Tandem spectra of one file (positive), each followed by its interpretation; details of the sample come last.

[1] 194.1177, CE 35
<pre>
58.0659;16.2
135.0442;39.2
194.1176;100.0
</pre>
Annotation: Neutral losses: C3H9N to 135.0442. [M]+ of C11H16NO2; best candidate, uncertain: (4-carboxyphenyl)methyl-trimethylazanium, C[N+](C)(C)Cc1ccc(C(=O)O)cc1. Confidence 0.58. Elutes at 3.7 min.
Ranked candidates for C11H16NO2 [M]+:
(4-carboxyphenyl)methyl-trimethylazanium, C[N+](C)(C)Cc1ccc(C(=O)O)cc1 (0.58)
(3-carboxyphenyl)methyl-trimethylazanium, C[N+](C)(C)Cc1cccc(C(=O)O)c1 (0.06)
something else (0.36)

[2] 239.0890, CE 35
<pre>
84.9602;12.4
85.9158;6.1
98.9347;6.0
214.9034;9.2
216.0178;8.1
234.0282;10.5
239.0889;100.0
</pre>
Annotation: Ion formula probably C10H16NaO5+. Another ion of the same compound would help confirm this. Elutes at 3.7 min.

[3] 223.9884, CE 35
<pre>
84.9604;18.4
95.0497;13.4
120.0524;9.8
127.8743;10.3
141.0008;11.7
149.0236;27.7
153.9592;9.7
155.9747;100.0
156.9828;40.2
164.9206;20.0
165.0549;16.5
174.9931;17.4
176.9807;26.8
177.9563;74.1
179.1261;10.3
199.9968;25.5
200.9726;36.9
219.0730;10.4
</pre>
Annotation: Reads as inorganic or metal-containing ion. This scan alone may not settle the call. Confidence 0.78. Elutes at 3.7 min.

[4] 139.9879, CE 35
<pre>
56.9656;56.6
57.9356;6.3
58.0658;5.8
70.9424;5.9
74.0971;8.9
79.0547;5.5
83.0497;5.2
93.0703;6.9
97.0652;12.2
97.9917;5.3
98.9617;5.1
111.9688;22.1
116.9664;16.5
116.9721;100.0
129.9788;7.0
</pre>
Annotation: Reads as inorganic or metal-containing ion. Confidence 0.80. The spectrum may be mixed. Elutes at 3.7 min.

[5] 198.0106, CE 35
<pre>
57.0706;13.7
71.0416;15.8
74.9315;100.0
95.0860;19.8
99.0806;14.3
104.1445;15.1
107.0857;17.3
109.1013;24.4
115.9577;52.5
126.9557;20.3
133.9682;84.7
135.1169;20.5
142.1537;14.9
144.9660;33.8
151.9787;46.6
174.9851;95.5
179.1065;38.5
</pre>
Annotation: Reads as inorganic or metal-containing ion. Confidence 0.80. Elutes at 3.8 min.

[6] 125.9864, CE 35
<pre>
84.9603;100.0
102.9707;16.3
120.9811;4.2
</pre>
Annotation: Probably not a sample metabolite as such: calcium adduct ion, CaC3H4NO2+. Confidence 0.65. Elutes at 3.8 min.

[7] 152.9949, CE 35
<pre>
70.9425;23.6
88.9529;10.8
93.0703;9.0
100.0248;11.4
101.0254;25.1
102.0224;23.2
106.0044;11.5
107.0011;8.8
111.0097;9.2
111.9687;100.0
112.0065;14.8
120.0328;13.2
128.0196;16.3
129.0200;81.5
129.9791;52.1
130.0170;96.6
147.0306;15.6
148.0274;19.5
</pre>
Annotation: Not annotated. The spectrum may be mixed. Elutes at 3.8 min.

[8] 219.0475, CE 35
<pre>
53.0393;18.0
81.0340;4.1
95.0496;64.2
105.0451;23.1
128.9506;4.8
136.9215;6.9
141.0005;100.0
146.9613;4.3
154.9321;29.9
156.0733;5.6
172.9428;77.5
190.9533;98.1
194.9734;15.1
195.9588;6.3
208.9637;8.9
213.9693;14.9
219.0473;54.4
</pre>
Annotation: Neutral losses: C6H6 to 141.0005. [M+H]+ of C12H10O2S: Diphenylsulfone, O=S(=O)(c1ccccc1)c1ccccc1. The spectrum may be mixed. Elutes at 3.8 min.

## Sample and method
MS platform: Thermo Q Exactive HF hybrid Orbitrap
Study design: Particulate metabolites were measured in surface seawater near the Hawaiian coast during a volcanic eruption. Stations differ in impact from lava-driven upwelling, with one station inside a phytoplankton bloom and another oligotrophic. The study asks how community metabolism differs between them.
Run type: pooled QC
Sample metadata: material: Phytoplankton
Study: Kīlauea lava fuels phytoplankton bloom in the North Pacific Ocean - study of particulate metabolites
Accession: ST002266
